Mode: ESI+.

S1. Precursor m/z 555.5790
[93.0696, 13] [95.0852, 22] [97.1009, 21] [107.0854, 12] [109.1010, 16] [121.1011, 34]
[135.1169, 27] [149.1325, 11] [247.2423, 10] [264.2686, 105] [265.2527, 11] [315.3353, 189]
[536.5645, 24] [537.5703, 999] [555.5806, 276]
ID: Losses from the precursor: H2O to 537.5703. Tentative formulas, best first: C35H75N2O2+ (86% of fragment height). The first would be C35H74N2O2 as [M+H]+. Assuming C35H75N2O2+: fragment formulas: 537.5703 C35H73N2O+, 264.2686 C18H34N+. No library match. RT 23.8 min.

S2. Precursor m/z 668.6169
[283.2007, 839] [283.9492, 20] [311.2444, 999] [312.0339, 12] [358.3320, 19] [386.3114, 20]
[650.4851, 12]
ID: Tentative composition C41H82NO5+. (p = 0.74). RT 24.0 min.

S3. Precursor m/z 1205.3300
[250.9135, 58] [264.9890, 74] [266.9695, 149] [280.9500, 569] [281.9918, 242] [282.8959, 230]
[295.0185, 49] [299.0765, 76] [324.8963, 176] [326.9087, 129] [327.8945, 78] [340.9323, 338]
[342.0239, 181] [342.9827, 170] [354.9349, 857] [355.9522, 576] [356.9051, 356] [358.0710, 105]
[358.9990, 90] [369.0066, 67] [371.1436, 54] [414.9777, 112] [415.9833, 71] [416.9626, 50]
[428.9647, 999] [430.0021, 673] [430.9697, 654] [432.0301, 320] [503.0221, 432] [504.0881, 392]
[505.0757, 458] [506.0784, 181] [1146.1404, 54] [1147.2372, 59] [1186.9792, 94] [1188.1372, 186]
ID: Likely siloxane background ion. A better scan would help confirm this. (p = 0.93). RT 25.8 min.

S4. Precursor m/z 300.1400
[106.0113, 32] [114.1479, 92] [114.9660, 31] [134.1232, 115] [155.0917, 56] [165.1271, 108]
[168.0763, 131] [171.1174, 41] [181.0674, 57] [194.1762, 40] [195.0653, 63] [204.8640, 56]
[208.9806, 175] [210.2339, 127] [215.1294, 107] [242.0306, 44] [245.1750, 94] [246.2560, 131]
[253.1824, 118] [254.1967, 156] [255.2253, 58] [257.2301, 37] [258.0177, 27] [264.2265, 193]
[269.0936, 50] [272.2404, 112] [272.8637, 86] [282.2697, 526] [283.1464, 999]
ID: Formula: undetermined. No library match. RT 26.5 min.

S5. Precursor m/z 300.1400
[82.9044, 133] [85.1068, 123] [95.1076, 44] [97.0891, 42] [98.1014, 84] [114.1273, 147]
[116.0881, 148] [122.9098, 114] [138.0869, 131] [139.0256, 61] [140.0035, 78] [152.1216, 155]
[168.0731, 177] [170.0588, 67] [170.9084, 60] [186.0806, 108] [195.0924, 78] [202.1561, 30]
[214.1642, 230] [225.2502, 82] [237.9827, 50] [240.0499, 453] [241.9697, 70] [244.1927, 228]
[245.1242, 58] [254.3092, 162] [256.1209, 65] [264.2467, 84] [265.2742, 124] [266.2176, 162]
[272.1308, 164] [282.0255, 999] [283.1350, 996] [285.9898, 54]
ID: Losses from the precursor: C6H10O5 to 138.0869. Small ions: 114.1273 C7H16N+. Formula: undetermined. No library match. RT 27.0 min.

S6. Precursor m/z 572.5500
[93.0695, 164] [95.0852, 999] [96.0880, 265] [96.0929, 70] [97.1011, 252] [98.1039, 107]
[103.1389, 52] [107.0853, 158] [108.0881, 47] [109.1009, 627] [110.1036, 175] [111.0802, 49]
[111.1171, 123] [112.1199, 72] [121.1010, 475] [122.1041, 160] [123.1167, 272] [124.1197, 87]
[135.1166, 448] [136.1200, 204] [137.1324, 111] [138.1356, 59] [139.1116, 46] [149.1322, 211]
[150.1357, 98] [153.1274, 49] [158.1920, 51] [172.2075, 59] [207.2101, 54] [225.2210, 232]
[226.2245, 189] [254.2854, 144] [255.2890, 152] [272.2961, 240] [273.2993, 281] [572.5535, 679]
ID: Small ions: 149.1322 C11H17+, 137.1324 C10H17+, 135.1166 C10H15+, 123.1167 C9H15+, 121.1010 C9H13+, 111.1171 C8H15+, 109.1009 C8H13+, 107.0853 C8H11+, 97.1011 C7H13+, 95.0852 C7H11+, 93.0695 C7H9+. Formula: undetermined. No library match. RT 27.6 min.

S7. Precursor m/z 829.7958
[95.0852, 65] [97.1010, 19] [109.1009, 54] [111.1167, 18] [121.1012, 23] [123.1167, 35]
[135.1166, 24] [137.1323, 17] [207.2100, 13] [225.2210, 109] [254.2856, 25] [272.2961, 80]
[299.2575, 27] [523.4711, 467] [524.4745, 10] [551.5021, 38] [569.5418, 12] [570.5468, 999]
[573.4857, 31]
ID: Small ions: 109.1009 C8H13+, 95.0852 C7H11+. Formula: undetermined. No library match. RT 28.1 min.

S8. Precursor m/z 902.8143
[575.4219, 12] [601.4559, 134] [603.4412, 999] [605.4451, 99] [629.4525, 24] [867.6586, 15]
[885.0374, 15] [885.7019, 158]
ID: The ion is C57H108NO6+. A better scan would help confirm this. Much of the strong signal is not assigned to this ion. RT 28.1 min.

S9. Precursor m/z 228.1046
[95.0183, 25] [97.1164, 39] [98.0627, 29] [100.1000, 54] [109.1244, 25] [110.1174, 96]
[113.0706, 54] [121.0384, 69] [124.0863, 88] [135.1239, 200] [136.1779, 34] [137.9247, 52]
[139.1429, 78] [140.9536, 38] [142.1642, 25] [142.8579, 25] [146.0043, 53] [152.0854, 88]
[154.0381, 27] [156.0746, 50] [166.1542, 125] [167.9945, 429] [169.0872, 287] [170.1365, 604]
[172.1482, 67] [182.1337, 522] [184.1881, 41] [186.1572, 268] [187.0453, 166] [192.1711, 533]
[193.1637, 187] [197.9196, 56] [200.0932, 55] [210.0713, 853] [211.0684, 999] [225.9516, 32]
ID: Formula: undetermined. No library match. RT 28.8 min.

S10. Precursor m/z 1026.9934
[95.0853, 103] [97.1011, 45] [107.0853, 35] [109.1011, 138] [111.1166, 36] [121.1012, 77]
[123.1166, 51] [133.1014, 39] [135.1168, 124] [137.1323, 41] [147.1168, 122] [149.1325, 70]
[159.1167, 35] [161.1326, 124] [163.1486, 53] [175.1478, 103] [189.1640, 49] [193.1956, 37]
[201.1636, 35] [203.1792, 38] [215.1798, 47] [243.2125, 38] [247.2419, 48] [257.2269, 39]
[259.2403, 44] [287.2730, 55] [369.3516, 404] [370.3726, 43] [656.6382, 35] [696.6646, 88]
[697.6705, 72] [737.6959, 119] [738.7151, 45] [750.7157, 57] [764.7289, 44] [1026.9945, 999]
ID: Small ions: 161.1326 C12H17+, 159.1167 C12H15+, 149.1325 C11H17+, 147.1168 C11H15+, 137.1323 C10H17+, 135.1168 C10H15+, 133.1014 C10H13+, 123.1166 C9H15+, 121.1012 C9H13+, 111.1166 C8H15+, 109.1011 C8H13+, 107.0853 C8H11+, 97.1011 C7H13+, 95.0853 C7H11+. Formula: undetermined. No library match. RT 28.9 min.

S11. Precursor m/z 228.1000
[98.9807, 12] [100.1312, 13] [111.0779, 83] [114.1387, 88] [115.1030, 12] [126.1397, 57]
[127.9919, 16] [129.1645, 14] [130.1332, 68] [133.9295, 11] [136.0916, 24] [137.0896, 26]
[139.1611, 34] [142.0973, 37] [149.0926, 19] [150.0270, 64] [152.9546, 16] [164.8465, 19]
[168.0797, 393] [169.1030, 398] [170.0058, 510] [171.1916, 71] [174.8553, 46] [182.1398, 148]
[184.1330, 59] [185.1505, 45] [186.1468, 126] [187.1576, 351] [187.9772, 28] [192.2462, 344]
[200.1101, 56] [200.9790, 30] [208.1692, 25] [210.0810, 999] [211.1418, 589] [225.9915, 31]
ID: Losses from the precursor: C2H4O2 to 168.0797. Small ions: 130.1332 C6H16N3+. Formula: undetermined. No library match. RT 33.6 min.

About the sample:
Organism or sample type: Homo sapiens
MS platform: LTQ Velos ETD
Clinical group: undiagnosed disease patient or relative
Method: LC-MS/MS lipidomics, positive mode
Material: cerebrospinal fluid
Data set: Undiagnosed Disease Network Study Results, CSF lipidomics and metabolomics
